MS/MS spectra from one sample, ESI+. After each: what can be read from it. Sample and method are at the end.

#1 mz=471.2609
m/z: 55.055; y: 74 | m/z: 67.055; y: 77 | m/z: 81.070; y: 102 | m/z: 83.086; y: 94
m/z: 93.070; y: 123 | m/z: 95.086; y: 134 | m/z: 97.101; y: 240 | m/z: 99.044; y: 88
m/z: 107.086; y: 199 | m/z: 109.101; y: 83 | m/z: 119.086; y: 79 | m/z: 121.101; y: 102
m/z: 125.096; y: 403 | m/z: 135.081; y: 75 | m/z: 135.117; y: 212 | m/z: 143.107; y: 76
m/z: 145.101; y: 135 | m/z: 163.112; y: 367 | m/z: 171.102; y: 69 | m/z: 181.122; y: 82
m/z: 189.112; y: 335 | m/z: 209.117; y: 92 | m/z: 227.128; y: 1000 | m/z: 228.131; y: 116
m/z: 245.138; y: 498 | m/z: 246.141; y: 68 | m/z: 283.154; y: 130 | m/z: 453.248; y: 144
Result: Likely formula C24H38O9 ([M+H]+, ion C24H39O9+). tR 195 s.
Annotated peaks: 55.055 = C4H7+ | 67.055 = C5H7+ | 81.070 = C6H9+ | 83.086 = C6H11+ | 93.070 = C7H9+ | 95.086 = C7H11+ | 97.101 = C7H13+ | 99.044 = C5H7O2+ | 107.086 = C8H11+ | 109.101 = C8H13+ | 119.086 = C9H11+ | 135.081 = C9H11O+ | 135.117 = C10H15+ | 143.107 = C8H15O2+ | 145.101 = C11H13+ | 163.112 = C11H15O+ | 171.102 = C9H15O3+ | 181.122 = C11H17O2+ | 189.112 = C9H17O4+ | 209.117 = C12H17O3+ | 227.128 = C12H19O4+ | 245.138 = C12H21O5+ | 283.154 = C15H23O5+ (C9H16O4 lost) | 453.248 = C24H37O8+ (H2O lost)

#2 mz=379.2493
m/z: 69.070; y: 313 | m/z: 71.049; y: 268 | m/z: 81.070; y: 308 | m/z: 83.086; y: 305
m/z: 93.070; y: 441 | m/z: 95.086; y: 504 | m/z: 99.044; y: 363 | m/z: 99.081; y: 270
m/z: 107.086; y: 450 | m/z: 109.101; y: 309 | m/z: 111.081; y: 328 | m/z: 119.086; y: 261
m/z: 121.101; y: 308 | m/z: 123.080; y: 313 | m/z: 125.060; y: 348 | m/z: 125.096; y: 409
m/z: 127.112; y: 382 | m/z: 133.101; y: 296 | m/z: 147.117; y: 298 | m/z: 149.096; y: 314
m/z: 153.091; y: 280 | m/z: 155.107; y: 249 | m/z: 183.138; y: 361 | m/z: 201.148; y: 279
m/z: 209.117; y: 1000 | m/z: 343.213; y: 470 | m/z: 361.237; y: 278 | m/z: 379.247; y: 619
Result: Tentative composition C22H35O5+. tR 208 s.
Annotated peaks: 69.070 = C5H9+ | 71.049 = C4H7O+ | 81.070 = C6H9+ | 83.086 = C6H11+ | 93.070 = C7H9+ | 95.086 = C7H11+ | 99.044 = C5H7O2+ | 99.081 = C6H11O+ | 107.086 = C8H11+ | 109.101 = C8H13+ | 111.081 = C7H11O+ | 119.086 = C9H11+ | 125.060 = C7H9O2+ | 127.112 = C8H15O+ | 133.101 = C10H13+ | 147.117 = C11H15+ | 149.096 = C10H13O+ | 153.091 = C9H13O2+ | 155.107 = C9H15O2+ | 183.138 = C11H19O2+ (C11H16O3 lost) | 201.148 = C11H21O3+ (C11H14O2 lost) | 209.117 = C12H17O3+ (C10H18O2 lost) | 361.237 = C22H33O4+ (H2O lost) | 379.247 = C22H35O5+ precursor

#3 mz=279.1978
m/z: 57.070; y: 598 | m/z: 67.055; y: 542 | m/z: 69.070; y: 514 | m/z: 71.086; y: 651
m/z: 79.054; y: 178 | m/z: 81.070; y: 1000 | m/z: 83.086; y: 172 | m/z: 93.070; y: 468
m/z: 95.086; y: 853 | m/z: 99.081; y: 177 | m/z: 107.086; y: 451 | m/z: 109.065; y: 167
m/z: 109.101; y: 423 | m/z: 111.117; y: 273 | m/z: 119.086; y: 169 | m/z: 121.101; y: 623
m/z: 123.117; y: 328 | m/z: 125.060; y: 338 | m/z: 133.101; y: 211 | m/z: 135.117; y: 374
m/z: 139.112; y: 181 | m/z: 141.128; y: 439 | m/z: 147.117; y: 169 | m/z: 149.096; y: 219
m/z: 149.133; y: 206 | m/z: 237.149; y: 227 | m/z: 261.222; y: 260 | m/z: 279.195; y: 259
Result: Tentative composition C17H27O3+. tR 209 s.
Annotated peaks: 57.070 = C4H9+ | 67.055 = C5H7+ | 69.070 = C5H9+ | 71.086 = C5H11+ | 79.054 = C6H7+ | 81.070 = C6H9+ (C11H18O3 lost) | 83.086 = C6H11+ (C11H16O3 lost) | 93.070 = C7H9+ (C10H18O3 lost) | 95.086 = C7H11+ (C10H16O3 lost) | 99.081 = C6H11O+ (C11H16O2 lost) | 107.086 = C8H11+ (C9H16O3 lost) | 109.065 = C7H9O+ (C10H18O2 lost) | 109.101 = C8H13+ (C9H14O3 lost) | 111.117 = C8H15+ (C9H12O3 lost) | 119.086 = C9H11+ (C8H16O3 lost) | 123.117 = C9H15+ (C8H12O3 lost) | 125.060 = C7H9O2+ (C10H18O lost) | 133.101 = C10H13+ (C7H14O3 lost) | 135.117 = C10H15+ (C7H12O3 lost) | 139.112 = C9H15O+ (C8H12O2 lost) | 141.128 = C9H17O+ (C8H10O2 lost) | 147.117 = C11H15+ (C6H12O3 lost) | 149.096 = C10H13O+ (C7H14O2 lost) | 149.133 = C11H17+ (C6H10O3 lost) | 237.149 = C14H21O3+ (C3H6 lost) | 279.195 = C17H27O3+ precursor

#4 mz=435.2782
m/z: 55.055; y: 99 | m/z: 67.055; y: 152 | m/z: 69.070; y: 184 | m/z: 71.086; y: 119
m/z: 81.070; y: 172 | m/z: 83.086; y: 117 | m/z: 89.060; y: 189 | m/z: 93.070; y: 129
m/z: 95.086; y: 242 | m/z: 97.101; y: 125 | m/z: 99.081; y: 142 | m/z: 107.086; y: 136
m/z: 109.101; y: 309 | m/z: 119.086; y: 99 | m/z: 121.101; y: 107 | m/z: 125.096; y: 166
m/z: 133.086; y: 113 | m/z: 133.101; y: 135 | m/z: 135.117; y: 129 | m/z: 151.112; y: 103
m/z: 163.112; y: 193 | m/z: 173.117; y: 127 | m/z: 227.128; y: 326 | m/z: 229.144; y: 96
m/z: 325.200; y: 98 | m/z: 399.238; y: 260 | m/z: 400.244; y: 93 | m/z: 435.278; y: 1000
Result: Low-mass fragments fit 135.117 C10H15+, 133.101 C10H13+, 119.086 C9H11+, 109.101 C8H13+, 107.086 C8H11+, 97.101 C7H13+, 95.086 C7H11+, 93.070 C7H9+, 89.060 C4H9O2+, 83.086 C6H11+, 81.070 C6H9+, 71.086 C5H11+, 69.070 C5H9+, 67.055 C5H7+, 55.055 C4H7+. Formula: undetermined. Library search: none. tR 211 s.

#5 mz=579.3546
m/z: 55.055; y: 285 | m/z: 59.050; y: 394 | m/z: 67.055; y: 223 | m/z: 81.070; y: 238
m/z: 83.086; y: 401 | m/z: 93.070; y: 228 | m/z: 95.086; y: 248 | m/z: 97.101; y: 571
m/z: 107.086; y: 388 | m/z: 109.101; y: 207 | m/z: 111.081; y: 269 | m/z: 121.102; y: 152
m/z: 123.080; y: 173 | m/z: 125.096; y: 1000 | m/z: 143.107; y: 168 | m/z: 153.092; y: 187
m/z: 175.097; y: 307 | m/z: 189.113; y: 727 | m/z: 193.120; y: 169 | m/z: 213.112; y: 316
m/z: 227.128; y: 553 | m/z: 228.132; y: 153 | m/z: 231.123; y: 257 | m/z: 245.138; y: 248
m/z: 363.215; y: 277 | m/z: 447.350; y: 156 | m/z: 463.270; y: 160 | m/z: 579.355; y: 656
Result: Low-mass fragments fit 109.101 C8H13+, 107.086 C8H11+, 97.101 C7H13+, 95.086 C7H11+, 93.070 C7H9+, 83.086 C6H11+, 81.070 C6H9+, 67.055 C5H7+, 59.050 C3H7O+, 55.055 C4H7+. Candidate ion formulas, none certain: C32H51O9+, score 0.24. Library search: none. tR 212 s.

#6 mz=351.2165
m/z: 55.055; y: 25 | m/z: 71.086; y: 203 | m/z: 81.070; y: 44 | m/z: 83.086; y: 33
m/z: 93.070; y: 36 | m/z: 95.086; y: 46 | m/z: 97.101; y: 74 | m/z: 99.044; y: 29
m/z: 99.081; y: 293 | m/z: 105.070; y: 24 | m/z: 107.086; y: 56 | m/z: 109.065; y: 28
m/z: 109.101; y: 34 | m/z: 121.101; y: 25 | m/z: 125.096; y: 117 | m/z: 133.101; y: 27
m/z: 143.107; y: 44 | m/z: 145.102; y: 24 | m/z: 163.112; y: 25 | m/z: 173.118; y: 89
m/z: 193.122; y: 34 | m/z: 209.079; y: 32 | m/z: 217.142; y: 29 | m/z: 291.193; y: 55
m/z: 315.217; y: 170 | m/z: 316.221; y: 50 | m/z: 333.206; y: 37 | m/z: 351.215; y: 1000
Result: Tentative composition C18H32NaO5+. A better scan would help confirm this. tR 212 s.
Annotated peaks: 55.055 = C4H7+ | 71.086 = C5H11+ | 81.070 = C6H9+ | 83.086 = C6H11+ | 93.070 = C7H9+ | 95.086 = C7H11+ | 97.101 = C7H13+ | 99.044 = C5H7O2+ | 99.081 = C6H11O+ | 105.070 = C8H9+ | 107.086 = C8H11+ | 109.065 = C7H9O+ | 109.101 = C8H13+ | 133.101 = C10H13+ | 143.107 = C8H15O2+ | 145.102 = C11H13+ | 163.112 = C11H15O+ (C7H17NaO4 lost) | 173.118 = C9H17O3+ (C9H15NaO2 lost) | 193.122 = C12H17O2+ (C6H15NaO3 lost) | 209.079 = C9H14NaO4+ (C9H18O lost) | 217.142 = C11H21O4+ (C7H11NaO lost) | 291.193 = C16H28NaO3+ (C2H4O2 lost) | 315.217 = C17H31O5+ (CHNa lost) | 333.206 = C18H30NaO4+ (H2O lost) | 351.215 = C18H32NaO5+ precursor

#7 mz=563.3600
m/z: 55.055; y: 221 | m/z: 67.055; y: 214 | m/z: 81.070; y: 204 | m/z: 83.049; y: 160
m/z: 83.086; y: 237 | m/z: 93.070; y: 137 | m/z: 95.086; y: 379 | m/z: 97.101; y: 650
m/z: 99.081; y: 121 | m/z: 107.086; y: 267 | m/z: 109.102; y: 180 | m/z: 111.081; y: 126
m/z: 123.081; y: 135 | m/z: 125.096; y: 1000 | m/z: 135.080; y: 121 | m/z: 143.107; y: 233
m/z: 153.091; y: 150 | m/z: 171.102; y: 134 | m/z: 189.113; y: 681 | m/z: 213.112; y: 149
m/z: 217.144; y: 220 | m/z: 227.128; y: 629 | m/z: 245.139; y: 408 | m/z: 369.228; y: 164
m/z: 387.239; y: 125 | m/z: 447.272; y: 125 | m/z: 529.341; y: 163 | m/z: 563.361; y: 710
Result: Low-mass fragments fit 171.102 C9H15O3+, 109.102 C8H13+, 107.086 C8H11+, 97.101 C7H13+, 95.086 C7H11+, 93.070 C7H9+, 83.086 C6H11+, 81.070 C6H9+, 67.055 C5H7+, 55.055 C4H7+. Candidate ion formulas, none certain: C32H51O8+, score 0.29. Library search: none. tR 217 s.

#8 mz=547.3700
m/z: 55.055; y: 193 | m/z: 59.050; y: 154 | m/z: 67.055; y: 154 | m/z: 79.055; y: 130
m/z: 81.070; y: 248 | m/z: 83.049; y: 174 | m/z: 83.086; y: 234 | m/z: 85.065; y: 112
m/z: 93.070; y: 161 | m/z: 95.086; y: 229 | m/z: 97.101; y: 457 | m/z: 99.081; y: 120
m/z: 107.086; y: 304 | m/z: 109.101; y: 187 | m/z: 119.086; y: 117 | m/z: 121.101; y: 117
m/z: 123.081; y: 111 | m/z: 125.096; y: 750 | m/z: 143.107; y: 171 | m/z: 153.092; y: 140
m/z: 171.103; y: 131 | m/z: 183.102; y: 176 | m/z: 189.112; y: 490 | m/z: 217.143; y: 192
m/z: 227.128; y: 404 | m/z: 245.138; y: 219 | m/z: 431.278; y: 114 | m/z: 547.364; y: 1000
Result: Low-mass fragments fit 171.103 C9H15O3+, 143.107 C8H15O2+, 119.086 C9H11+, 109.101 C8H13+, 107.086 C8H11+, 97.101 C7H13+, 95.086 C7H11+, 93.070 C7H9+, 83.086 C6H11+, 81.070 C6H9+, 79.055 C6H7+, 67.055 C5H7+, 59.050 C3H7O+, 55.055 C4H7+. Formula: undetermined. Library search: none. tR 218 s.

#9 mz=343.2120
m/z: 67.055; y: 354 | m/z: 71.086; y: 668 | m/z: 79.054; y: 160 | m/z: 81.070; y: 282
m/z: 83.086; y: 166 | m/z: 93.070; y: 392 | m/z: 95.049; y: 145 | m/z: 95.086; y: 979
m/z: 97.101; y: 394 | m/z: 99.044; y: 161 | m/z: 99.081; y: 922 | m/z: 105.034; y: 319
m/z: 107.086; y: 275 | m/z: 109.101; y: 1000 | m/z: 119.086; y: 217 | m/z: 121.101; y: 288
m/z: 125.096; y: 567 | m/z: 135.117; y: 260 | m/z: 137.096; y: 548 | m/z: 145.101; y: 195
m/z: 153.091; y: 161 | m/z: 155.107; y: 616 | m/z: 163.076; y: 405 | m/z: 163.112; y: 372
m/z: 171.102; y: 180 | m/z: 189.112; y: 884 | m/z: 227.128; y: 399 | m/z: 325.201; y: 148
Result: Likely formula C18H30O6 ([M+H]+, ion C18H31O6+). tR 219 s.
Annotated peaks: 67.055 = C5H7+ | 71.086 = C5H11+ | 79.054 = C6H7+ | 81.070 = C6H9+ | 83.086 = C6H11+ | 93.070 = C7H9+ | 95.049 = C6H7O+ | 95.086 = C7H11+ | 97.101 = C7H13+ | 99.044 = C5H7O2+ | 99.081 = C6H11O+ | 105.034 = C7H5O+ | 107.086 = C8H11+ | 109.101 = C8H13+ | 119.086 = C9H11+ | 135.117 = C10H15+ | 137.096 = C9H13O+ | 145.101 = C11H13+ (C7H18O6 lost) | 153.091 = C9H13O2+ (C9H18O4 lost) | 155.107 = C9H15O2+ (C9H16O4 lost) | 163.076 = C10H11O2+ (C8H20O4 lost) | 163.112 = C11H15O+ (C7H16O5 lost) | 171.102 = C9H15O3+ (C9H16O3 lost) | 189.112 = C9H17O4+ (C9H14O2 lost) | 227.128 = C12H19O4+ (C6H12O2 lost) | 325.201 = C18H29O5+ (H2O lost)

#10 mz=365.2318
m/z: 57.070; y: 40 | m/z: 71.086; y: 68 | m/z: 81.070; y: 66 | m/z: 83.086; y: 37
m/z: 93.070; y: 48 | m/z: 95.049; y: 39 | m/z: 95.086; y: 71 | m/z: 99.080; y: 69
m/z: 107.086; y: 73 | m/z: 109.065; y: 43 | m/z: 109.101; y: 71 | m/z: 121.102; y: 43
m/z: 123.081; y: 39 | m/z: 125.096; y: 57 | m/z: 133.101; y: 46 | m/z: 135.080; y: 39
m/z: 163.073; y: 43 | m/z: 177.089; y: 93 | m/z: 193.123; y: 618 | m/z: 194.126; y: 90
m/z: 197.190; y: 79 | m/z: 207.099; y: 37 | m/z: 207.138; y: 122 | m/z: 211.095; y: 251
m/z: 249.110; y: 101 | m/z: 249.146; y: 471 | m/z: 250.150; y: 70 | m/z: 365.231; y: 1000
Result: Ion formula C21H33O5+; adduct and structure open. A better scan would help confirm this. tR 223 s.
Annotated peaks: 57.070 = C4H9+ | 71.086 = C5H11+ | 81.070 = C6H9+ | 83.086 = C6H11+ | 93.070 = C7H9+ | 95.049 = C6H7O+ | 95.086 = C7H11+ | 99.080 = C6H11O+ | 107.086 = C8H11+ | 109.065 = C7H9O+ | 109.101 = C8H13+ | 133.101 = C10H13+ | 135.080 = C9H11O+ | 193.123 = C12H17O2+ (C9H16O3 lost) | 197.190 = C13H25O+ (C8H8O4 lost) | 207.138 = C13H19O2+ (C8H14O3 lost) | 365.231 = C21H33O5+ precursor

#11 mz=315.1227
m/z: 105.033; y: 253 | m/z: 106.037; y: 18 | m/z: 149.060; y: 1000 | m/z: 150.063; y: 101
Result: Likely Diethylene glycol dibenzoate, O=C(OCCOCCOC(=O)c1ccccc1)c1ccccc1 (C18H18O5, [M+H]+). tR 225 s.
Annotated peaks: 105.033 = C7H5O+ benzoyl | 149.060 = C9H9O2+ (piece *CCOC(=O)c1ccccc1)
Structure candidates for C18H18O5 [M+H]+, most likely first: Diethylene glycol dibenzoate, O=C(OCCOCCOC(=O)c1ccccc1)c1ccccc1 (84%) | not listed (16%)

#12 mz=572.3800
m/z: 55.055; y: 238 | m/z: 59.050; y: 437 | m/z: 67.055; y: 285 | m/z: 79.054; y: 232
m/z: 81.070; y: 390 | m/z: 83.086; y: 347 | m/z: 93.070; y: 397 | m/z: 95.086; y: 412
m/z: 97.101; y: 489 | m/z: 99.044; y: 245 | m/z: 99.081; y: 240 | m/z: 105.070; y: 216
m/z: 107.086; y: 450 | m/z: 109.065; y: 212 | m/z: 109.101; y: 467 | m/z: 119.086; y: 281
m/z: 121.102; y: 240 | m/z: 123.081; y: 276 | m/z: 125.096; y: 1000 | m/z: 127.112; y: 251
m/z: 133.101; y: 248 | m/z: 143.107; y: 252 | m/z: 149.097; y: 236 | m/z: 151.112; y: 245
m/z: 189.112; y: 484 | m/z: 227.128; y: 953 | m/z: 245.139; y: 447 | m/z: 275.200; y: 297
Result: Likely formula C30H50O9 ([M+NH4]+, ion C30H54NO9+). A better scan would help confirm this. tR 227 s.
Annotated peaks: 55.055 = C4H7+ | 59.050 = C3H7O+ | 67.055 = C5H7+ | 79.054 = C6H7+ | 81.070 = C6H9+ | 83.086 = C6H11+ | 93.070 = C7H9+ | 95.086 = C7H11+ | 97.101 = C7H13+ | 99.044 = C5H7O2+ | 99.081 = C6H11O+ | 105.070 = C8H9+ | 107.086 = C8H11+ | 109.065 = C7H9O+ | 109.101 = C8H13+ | 119.086 = C9H11+ | 127.112 = C8H15O+ | 133.101 = C10H13+ | 143.107 = C8H15O2+ | 149.097 = C10H13O+ | 151.112 = C10H15O+ | 189.112 = C9H17O4+ | 227.128 = C12H19O4+ | 245.139 = C12H21O5+ | 275.200 = C18H27O2+

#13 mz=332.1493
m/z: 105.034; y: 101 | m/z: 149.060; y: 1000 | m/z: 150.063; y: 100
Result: Tentatively Diethylene glycol dibenzoate, O=C(OCCOCCOC(=O)c1ccccc1)c1ccccc1 (C18H18O5, [M+NH4]+). tR 228 s.
Annotated peaks: 105.034 = C7H5O+ | 149.060 = C9H9O2+ (C9H13NO3 lost)
Structure candidates for C18H18O5 [M+NH4]+, most likely first: Diethylene glycol dibenzoate, O=C(OCCOCCOC(=O)c1ccccc1)c1ccccc1 (70%) | not listed (30%)

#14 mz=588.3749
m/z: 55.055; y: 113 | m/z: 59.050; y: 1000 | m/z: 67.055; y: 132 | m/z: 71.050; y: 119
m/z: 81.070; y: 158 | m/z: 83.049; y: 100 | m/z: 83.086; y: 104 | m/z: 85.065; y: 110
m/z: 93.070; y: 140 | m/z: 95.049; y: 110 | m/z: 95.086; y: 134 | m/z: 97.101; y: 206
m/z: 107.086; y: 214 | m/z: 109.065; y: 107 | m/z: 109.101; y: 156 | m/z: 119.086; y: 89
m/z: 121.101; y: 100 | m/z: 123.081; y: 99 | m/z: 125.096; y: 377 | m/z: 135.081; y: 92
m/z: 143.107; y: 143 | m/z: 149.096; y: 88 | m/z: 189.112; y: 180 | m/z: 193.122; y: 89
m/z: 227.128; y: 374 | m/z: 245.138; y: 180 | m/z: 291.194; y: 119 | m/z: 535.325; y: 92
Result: Likely formula C30H50O10 ([M+NH4]+, ion C30H54NO10+). A better scan would help confirm this. tR 232 s.
Annotated peaks: 55.055 = C4H7+ | 59.050 = C3H7O+ | 67.055 = C5H7+ | 71.050 = C4H7O+ | 81.070 = C6H9+ | 83.049 = C5H7O+ | 83.086 = C6H11+ | 85.065 = C5H9O+ | 93.070 = C7H9+ | 95.049 = C6H7O+ | 95.086 = C7H11+ | 97.101 = C7H13+ | 107.086 = C8H11+ | 109.065 = C7H9O+ | 109.101 = C8H13+ | 119.086 = C9H11+ | 135.081 = C9H11O+ | 143.107 = C8H15O2+ | 149.096 = C10H13O+ | 189.112 = C9H17O4+ | 193.122 = C12H17O2+ | 227.128 = C12H19O4+ | 245.138 = C12H21O5+ | 291.194 = C18H27O3+ | 535.325 = C30H47O8+ (2 H2O + NH3 lost)

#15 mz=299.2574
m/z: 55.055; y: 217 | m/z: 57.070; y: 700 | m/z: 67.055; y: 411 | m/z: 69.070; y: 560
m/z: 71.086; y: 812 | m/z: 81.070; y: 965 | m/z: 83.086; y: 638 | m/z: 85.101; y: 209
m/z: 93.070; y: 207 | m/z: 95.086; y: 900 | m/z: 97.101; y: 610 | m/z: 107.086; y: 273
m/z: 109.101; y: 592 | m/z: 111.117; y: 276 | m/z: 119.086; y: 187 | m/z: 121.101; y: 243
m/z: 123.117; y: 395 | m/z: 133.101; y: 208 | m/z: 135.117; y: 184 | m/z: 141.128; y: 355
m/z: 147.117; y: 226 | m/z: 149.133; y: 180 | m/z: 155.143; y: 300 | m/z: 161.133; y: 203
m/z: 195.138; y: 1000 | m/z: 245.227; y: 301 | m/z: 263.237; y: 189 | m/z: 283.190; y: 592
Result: Likely formula C18H34O3 ([M+H]+, ion C18H35O3+). tR 234 s.
Annotated peaks: 55.055 = C4H7+ | 57.070 = C4H9+ | 67.055 = C5H7+ | 69.070 = C5H9+ | 71.086 = C5H11+ | 81.070 = C6H9+ | 83.086 = C6H11+ | 85.101 = C6H13+ | 93.070 = C7H9+ | 95.086 = C7H11+ | 97.101 = C7H13+ | 107.086 = C8H11+ (C10H24O3 lost) | 109.101 = C8H13+ (C10H22O3 lost) | 111.117 = C8H15+ (C10H20O3 lost) | 119.086 = C9H11+ (C9H24O3 lost) | 123.117 = C9H15+ (C9H20O3 lost) | 133.101 = C10H13+ (C8H22O3 lost) | 135.117 = C10H15+ (C8H20O3 lost) | 141.128 = C9H17O+ (C9H18O2 lost) | 147.117 = C11H15+ (C7H20O3 lost) | 149.133 = C11H17+ (C7H18O3 lost) | 155.143 = C10H19O+ (C8H16O2 lost) | 161.133 = C12H17+ (C6H18O3 lost) | 245.227 = C18H29+ (3 H2O lost) | 263.237 = C18H31O+ (2 H2O lost)
Structure candidates for C18H34O3 [M+H]+, most likely first: 9-Oxooctadecanoic acid, CCCCCCCCCC(=O)CCCCCCCC(=O)O (46%) | 10-Oxooctadecanoic acid, CCCCCCCCC(=O)CCCCCCCCC(=O)O (5%) | FA 18:1+1O, CCCCCCCCC1OC1CCCCCCCC(=O)O (4%) | not listed (45%)

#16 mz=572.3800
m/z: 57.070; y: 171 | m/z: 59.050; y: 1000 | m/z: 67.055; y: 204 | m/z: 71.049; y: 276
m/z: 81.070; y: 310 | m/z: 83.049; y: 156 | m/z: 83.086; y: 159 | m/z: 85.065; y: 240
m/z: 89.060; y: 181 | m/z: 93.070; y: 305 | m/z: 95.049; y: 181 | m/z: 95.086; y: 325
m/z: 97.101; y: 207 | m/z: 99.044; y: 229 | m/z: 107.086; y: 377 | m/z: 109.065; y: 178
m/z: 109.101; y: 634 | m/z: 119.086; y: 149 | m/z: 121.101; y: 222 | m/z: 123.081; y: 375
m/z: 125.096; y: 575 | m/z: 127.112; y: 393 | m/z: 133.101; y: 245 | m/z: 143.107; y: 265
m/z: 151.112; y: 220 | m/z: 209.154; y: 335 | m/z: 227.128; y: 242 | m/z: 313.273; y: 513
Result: Tentative composition C30H54NO9+. A better scan would help confirm this. tR 238 s.
Annotated peaks: 57.070 = C4H9+ | 59.050 = C3H7O+ | 67.055 = C5H7+ | 71.049 = C4H7O+ | 81.070 = C6H9+ | 83.049 = C5H7O+ | 83.086 = C6H11+ | 85.065 = C5H9O+ | 89.060 = C4H9O2+ | 93.070 = C7H9+ | 95.049 = C6H7O+ | 95.086 = C7H11+ | 97.101 = C7H13+ | 99.044 = C5H7O2+ | 107.086 = C8H11+ | 109.065 = C7H9O+ | 109.101 = C8H13+ | 119.086 = C9H11+ | 127.112 = C8H15O+ | 133.101 = C10H13+ | 143.107 = C8H15O2+ | 151.112 = C10H15O+ | 209.154 = C13H21O2+ | 227.128 = C12H19O4+ | 313.273 = C19H37O3+

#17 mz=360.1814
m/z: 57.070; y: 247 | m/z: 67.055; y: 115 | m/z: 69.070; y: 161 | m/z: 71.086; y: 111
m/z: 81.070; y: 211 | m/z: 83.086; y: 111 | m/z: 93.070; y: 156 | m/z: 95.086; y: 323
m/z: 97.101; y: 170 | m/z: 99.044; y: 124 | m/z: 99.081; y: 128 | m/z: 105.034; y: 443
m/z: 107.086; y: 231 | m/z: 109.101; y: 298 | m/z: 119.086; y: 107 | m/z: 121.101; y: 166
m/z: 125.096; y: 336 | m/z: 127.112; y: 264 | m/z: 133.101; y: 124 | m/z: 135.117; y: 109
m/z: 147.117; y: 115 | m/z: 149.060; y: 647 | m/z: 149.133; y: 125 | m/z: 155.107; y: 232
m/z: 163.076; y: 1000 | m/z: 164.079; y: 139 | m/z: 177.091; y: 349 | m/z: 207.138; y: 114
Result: Tentatively Di(propylene glycol) dibenzoate, CC(COCC(C)OC(=O)c1ccccc1)OC(=O)c1ccccc1 (C20H22O5, [M+NH4]+). Likely class: Benzene and substituted derivatives. A better scan would help confirm this. tR 239 s.
Annotated peaks: 57.070 = C4H9+ | 67.055 = C5H7+ | 69.070 = C5H9+ | 71.086 = C5H11+ | 81.070 = C6H9+ | 83.086 = C6H11+ | 93.070 = C7H9+ | 95.086 = C7H11+ | 97.101 = C7H13+ | 99.044 = C5H7O2+ | 99.081 = C6H11O+ | 105.034 = C7H5O+ | 107.086 = C8H11+ | 109.101 = C8H13+ | 119.086 = C9H11+ | 127.112 = C8H15O+ | 133.101 = C10H13+ | 135.117 = C10H15+ | 147.117 = C11H15+ | 149.060 = C9H9O2+ | 149.133 = C11H17+ | 155.107 = C9H15O2+ | 163.076 = C10H11O2+ (C10H15NO3 lost) | 177.091 = C11H13O2+ (C9H13NO3 lost) | 207.138 = C13H19O2+ (C7H7NO3 lost)
Structure candidates for C20H22O5 [M+NH4]+, most likely first: Di(propylene glycol) dibenzoate, CC(COCC(C)OC(=O)c1ccccc1)OC(=O)c1ccccc1 (52%) | 2-(2-benzoyloxypropoxy)propyl benzoate, CC(COC(=O)c1ccccc1)OCC(C)OC(=O)c1ccccc1 (13%) | 2-(1-benzoyloxypropan-2-yloxy)propyl benzoate, CC(COC(=O)c1ccccc1)OC(C)COC(=O)c1ccccc1 (6%) | 3-(3-benzoyloxypropoxy)propyl benzoate, O=C(OCCCOCCCOC(=O)c1ccccc1)c1ccccc1 (4%) | 3-(2-benzoyloxypropoxy)propyl benzoate, CC(COCCCOC(=O)c1ccccc1)OC(=O)c1ccccc1 (3%) | not listed (22%)

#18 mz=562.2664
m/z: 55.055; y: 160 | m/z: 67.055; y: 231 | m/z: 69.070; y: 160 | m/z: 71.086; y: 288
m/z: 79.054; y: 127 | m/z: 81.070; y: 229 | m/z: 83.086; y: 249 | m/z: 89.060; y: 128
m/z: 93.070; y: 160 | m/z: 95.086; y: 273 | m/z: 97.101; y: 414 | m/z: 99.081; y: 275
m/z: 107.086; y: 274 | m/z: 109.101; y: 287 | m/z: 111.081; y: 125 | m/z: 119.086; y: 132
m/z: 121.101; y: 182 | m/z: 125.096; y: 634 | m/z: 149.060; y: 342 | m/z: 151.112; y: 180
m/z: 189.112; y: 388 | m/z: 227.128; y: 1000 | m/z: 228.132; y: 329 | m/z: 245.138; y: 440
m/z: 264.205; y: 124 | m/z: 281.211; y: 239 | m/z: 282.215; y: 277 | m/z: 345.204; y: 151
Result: Low-mass fragments fit 119.086 C9H11+, 109.101 C8H13+, 107.086 C8H11+, 97.101 C7H13+, 95.086 C7H11+, 93.070 C7H9+, 89.060 C4H9O2+, 83.086 C6H11+, 81.070 C6H9+, 79.054 C6H7+, 71.086 C5H11+, 69.070 C5H9+, 67.055 C5H7+, 55.055 C4H7+. Formula: undetermined. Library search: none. tR 241 s.

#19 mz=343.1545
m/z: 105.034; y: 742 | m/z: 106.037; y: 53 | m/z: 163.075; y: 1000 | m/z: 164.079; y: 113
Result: Tentatively Di(propylene glycol) dibenzoate, CC(COCC(C)OC(=O)c1ccccc1)OC(=O)c1ccccc1 (C20H22O5, [M+H]+). Likely class: Benzene and substituted derivatives. tR 247 s.
Annotated peaks: 105.034 = C7H5O+ | 163.075 = C10H11O2+ (C10H12O3 lost)
Structure candidates for C20H22O5 [M+H]+, most likely first: Di(propylene glycol) dibenzoate, CC(COCC(C)OC(=O)c1ccccc1)OC(=O)c1ccccc1 (61%) | 2-(2-benzoyloxypropoxy)propyl benzoate, CC(COC(=O)c1ccccc1)OCC(C)OC(=O)c1ccccc1 (11%) | 3-(3-benzoyloxypropoxy)propyl benzoate, O=C(OCCCOCCCOC(=O)c1ccccc1)c1ccccc1 (10%) | 2-(1-benzoyloxypropan-2-yloxy)propyl benzoate, CC(COC(=O)c1ccccc1)OC(C)COC(=O)c1ccccc1 (9%) | not listed (9%)

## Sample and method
Species: Homo sapiens
Mass spectrometer: Q Exactive
Extract: ethanol-water (9:1)
Time: day 4
Method: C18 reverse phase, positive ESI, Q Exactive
Material: arm skin swab
